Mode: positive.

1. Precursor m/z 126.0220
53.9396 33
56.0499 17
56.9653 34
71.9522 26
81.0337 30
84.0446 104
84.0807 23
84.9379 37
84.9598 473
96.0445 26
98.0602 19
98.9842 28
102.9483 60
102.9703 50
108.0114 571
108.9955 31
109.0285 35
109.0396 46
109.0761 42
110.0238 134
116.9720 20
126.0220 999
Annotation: Taurine, NCCS(=O)(=O)O; C2H7NO3S, [M+H]+. No standard was run. tR 24 s.

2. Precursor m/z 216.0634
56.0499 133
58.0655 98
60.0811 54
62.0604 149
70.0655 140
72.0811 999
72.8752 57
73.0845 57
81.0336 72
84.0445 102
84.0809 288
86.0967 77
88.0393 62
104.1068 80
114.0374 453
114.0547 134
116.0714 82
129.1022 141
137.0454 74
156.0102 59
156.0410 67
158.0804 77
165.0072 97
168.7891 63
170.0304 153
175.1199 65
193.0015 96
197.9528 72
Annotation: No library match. Formula: undetermined. Low-mass fragments fit 116.0714 C5H10NO2+, 114.0547 C5H8NO2+, 104.1068 C5H14NO+, 88.0393 C3H6NO2+, 84.0445 C4H6NO+, 81.0336 C5H5O+, 72.0811 C4H10N+, 70.0655 C4H8N+, 62.0604 C2H8NO+, 60.0811 C3H10N+, 58.0655 C3H8N+, 56.0499 C3H6N+. tR 19 s.

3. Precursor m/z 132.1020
86.0965 999 C5H12N+
90.0550 273 C3H8NO2+
Annotation: [M+H]+ of C6H13NO2; a weak lead is Leucine, CC(C)CC(N)C(=O)O or something close to it. (p = 0.55). tR 22 s.
Structure candidates for C6H13NO2 [M+H]+, most likely first: Leucine, CC(C)CC(N)C(=O)O 0.55; Isoleucine, CCC(C)C(N)C(=O)O 0.06; something else 0.39

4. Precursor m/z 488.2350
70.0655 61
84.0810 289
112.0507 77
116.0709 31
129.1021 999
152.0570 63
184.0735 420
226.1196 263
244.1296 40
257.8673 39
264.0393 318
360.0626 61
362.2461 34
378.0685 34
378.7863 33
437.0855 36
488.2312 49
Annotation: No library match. Formula: undetermined. Low-mass fragments fit 112.0507 C4H6N3O+, 84.0810 C5H10N+, 70.0655 C4H8N+. Possible markers: 84.0810 (lysine or pipecolate immonium). tR 24 s.

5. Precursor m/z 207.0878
58.0656 54 C3H8N+
71.0495 321 C4H7O+
74.0239 34
76.0761 334
102.0554 62 C4H8NO2+
109.0281 45 C6H5O2+
120.0809 70 C8H10N+
137.0460 994 C5H5N4O+
166.0536 125
184.9690 54
188.1277 101
207.0879 999 C9H11N4O2+ (precursor)
Annotation: Ion formula C9H11N4O2+; adduct and structure open. This scan alone may not settle the call. (p = 0.95). tR 32 s.

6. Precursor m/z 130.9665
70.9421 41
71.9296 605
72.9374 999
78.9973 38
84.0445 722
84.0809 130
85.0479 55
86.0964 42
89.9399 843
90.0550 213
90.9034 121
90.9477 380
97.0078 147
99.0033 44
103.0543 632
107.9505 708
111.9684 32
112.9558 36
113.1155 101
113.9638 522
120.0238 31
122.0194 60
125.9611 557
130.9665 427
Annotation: Likely iron adduct ion: FeC2H5NO2+. (p = 0.97). tR 33 s.

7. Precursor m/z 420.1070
70.0437 58
70.0654 99 C4H8N+
72.0809 48 C4H10N+
76.0219 768 C2H6NS+
84.0445 131 C4H6NO+
86.0968 67 C5H12N+
102.0549 60 C4H8NO2+
110.0712 64 C5H8N3+
113.0233 235 C5H5O3+
116.0167 74 C4H6NOS+
129.1021 75 C6H13N2O+
130.0500 132 C5H8NO3+
136.0624 78
144.0116 132 C5H6NO2S+
162.0221 732 C5H8NO3S+
170.0273 102 C7H8NO2S+
179.0486 999
208.9751 64 C5H5O7S+
233.0590 251 C8H13N2O4S+
268.8534 56
273.0530 107 C10H13N2O5S+
287.9805 104 C9H6NO8S+
288.9427 271
308.0900 113 C10H18N3O6S+
320.7448 61
349.7246 65
Annotation: Likely formula C15H21N3O9S ([M+H]+, ion C15H22N3O9S+). (p = 0.88). tR 24 s.

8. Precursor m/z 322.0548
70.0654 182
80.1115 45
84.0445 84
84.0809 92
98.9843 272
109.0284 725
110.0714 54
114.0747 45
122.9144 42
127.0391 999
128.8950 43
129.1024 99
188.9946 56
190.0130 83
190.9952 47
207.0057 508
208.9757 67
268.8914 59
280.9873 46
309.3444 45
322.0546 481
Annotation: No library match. Formula candidates: C8H13N5O7P+ 0.31. Low-mass fragments fit 127.0391 C6H7O3+, 110.0714 C5H8N3+, 109.0284 C6H5O2+, 84.0809 C5H10N+, 84.0445 C4H6NO+, 70.0654 C4H8N+. Possible markers: 70.0654 (proline immonium). tR 26 s.

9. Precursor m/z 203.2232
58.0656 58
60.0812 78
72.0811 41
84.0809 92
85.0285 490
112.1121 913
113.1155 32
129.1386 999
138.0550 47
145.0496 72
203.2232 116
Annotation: Spermine, NCCCNCCCCNCCCN; C10H26N4, [M+H]+. No standard was run. Some main peaks are unassigned, so the spectrum may be mixed. tR 24 s.

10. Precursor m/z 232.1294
86.0602 181 C4H8NO+
86.0965 47 C5H12N+
101.0598 43 C5H9O2+
154.0978 126 C7H12N3O+
200.1030 999 C8H14N3O3+
232.1294 419 C9H18N3O4+ (precursor)
Annotation: Likely formula C9H17N3O4 ([M+H]+, ion C9H18N3O4+). This scan alone may not settle the call. (p = 0.76). tR 28 s.

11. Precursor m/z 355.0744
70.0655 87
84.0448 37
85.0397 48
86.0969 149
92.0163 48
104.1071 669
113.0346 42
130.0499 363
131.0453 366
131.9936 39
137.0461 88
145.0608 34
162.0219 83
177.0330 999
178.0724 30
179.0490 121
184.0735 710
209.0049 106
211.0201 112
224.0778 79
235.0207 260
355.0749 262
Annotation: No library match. Formula candidates: C10H19N4O6S2+ 0.13. Low-mass fragments fit 130.0499 C5H8NO3+, 104.1071 C5H14NO+, 86.0969 C5H12N+, 70.0655 C4H8N+. Possible markers: 104.1071 (choline). tR 21 s.

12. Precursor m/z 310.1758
70.0654 874 C4H8N+
98.0601 233 C5H8NO+
116.0707 221 C5H10NO2+
126.0550 256 C6H8NO2+
167.1181 42 C9H15N2O+
195.1127 152 C10H15N2O2+
213.1234 999 C10H17N2O3+
214.1270 62
310.1757 387 C15H24N3O4+ (precursor)
Annotation: [M+H]+ of C15H23N3O4; probably Pro-Pro-Pro, O=C(O)C1CCCN1C(=O)C1CCCN1C(=O)C1CCCN1 or a near isomer. (p = 0.79). tR 24 s.
Structure candidates for C15H23N3O4 [M+H]+, most likely first: Pro-Pro-Pro, O=C(O)C1CCCN1C(=O)C1CCCN1C(=O)C1CCCN1 0.79; something else 0.21

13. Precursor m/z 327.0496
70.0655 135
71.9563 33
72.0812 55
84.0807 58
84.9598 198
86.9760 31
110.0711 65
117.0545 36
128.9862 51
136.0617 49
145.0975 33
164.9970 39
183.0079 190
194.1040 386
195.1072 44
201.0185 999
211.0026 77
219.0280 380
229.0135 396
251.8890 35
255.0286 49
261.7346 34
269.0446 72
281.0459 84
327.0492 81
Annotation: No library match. Formula: undetermined. Low-mass fragments fit 110.0711 C5H8N3+, 84.0807 C5H10N+, 72.0812 C4H10N+, 70.0655 C4H8N+. tR 29 s.

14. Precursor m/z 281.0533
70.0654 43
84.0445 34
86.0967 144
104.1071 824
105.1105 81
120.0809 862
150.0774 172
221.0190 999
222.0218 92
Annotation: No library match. Formula: undetermined. Low-mass fragments fit 86.0967 C5H12N+. tR 30 s.

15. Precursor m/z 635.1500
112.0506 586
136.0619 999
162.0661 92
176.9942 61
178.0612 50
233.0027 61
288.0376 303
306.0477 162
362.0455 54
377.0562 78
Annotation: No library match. Formula: undetermined. Low-mass fragments fit 136.0619 C5H6N5+, 112.0506 C4H6N3O+. Possible markers: 136.0619 (protonated adenine). tR 20 s.

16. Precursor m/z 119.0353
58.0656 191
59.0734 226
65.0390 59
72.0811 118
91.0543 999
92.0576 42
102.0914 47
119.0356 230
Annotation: Ion formula C5H3N4+; adduct and structure open. Another ion of the same compound would help confirm this. tR 20 s.

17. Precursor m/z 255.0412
70.0655 58 C4H8N+
110.0710 75
147.0524 60 C6H8N2NaO+
156.0774 55
190.7798 49
191.0425 999 C7H8N2NaO3+
237.0302 560 C8H10N2NaO3S+
255.0398 384 C8H12N2NaO4S+ (precursor)
Annotation: Best ion formula, uncertain: C8H12N2NaO4S+. (p = 0.53). tR 28 s.

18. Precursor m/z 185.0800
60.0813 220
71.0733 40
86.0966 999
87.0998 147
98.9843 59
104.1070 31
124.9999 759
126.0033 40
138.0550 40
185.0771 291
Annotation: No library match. Formula: undetermined. tR 22 s.

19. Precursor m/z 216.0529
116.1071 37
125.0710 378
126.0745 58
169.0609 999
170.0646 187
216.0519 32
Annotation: Best ion formula, uncertain: C8H11N2O3S+. The selected precursor is its M+1 isotope peak. (p = 0.73). tR 30 s.

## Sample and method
Species: Mus musculus
Mass spectrometer: Q Exactive
Preparation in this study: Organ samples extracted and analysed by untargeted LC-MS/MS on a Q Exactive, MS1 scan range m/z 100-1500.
Material: thymus
Sex: female
Title: ABX 3D Mouse Plates 22-28
Keywords: 3DMouse
